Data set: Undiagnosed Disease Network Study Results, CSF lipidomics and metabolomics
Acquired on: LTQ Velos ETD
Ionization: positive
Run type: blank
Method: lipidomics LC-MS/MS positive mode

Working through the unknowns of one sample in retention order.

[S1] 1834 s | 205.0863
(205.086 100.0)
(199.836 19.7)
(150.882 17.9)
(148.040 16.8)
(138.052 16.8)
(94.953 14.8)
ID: Tentative composition C12H13O3+. This scan alone may not settle the call.

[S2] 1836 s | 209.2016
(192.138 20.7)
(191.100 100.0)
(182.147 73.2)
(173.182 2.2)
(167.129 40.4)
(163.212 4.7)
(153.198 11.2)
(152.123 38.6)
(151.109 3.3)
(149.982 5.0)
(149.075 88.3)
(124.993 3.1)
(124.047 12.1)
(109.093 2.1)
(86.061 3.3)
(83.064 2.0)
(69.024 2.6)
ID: The ion is C13H25N2+. This scan alone may not settle the call. Much of the strong signal is not assigned to this ion.

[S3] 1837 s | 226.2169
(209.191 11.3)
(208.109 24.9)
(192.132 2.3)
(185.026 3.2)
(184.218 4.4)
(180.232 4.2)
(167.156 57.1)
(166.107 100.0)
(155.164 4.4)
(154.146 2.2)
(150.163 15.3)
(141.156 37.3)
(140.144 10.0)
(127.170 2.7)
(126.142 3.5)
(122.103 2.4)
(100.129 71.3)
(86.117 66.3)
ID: Tentative composition C14H28NO+. This scan alone may not settle the call. Much of the strong signal is not assigned to this ion.

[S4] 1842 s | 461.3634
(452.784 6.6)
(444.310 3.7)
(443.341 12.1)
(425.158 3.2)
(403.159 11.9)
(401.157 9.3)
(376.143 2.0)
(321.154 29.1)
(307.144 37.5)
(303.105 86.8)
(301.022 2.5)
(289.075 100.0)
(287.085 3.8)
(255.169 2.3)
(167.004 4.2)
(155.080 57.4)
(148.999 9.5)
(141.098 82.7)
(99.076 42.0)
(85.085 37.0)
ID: Tentative composition C29H49O4+. Another ion of the same compound would help confirm this. Much of the strong signal is not assigned to this ion.

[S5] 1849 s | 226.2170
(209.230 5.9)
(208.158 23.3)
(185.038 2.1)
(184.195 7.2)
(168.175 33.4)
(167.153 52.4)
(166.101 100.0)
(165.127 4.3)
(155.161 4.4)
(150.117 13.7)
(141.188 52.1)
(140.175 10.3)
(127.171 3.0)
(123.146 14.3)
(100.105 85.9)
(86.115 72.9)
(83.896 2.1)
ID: Tentative composition C14H28NO+. This scan alone may not settle the call. Much of the strong signal is not assigned to this ion.

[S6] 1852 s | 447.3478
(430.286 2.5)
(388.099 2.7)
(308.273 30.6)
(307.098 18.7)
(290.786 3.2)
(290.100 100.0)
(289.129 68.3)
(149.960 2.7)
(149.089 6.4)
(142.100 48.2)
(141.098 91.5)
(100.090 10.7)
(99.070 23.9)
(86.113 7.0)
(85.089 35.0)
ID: Tentative composition C28H47O4+. This scan alone may not settle the call. Much of the strong signal is not assigned to this ion.

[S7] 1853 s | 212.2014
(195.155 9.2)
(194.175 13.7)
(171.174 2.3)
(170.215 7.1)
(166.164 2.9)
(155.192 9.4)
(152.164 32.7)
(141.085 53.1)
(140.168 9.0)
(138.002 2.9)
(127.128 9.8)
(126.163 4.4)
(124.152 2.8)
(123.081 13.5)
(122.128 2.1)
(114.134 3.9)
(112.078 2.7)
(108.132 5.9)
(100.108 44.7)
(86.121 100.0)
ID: Tentative composition C13H26NO+. This scan alone may not settle the call. Much of the strong signal is not assigned to this ion.

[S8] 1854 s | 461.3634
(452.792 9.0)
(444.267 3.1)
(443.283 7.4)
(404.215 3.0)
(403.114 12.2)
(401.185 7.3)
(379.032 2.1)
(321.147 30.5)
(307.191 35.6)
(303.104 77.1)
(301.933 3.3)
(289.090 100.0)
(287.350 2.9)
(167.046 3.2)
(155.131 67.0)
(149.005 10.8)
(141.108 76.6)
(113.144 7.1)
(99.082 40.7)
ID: Tentative composition C29H49O4+. Another ion of the same compound would help confirm this. Much of the strong signal is not assigned to this ion.
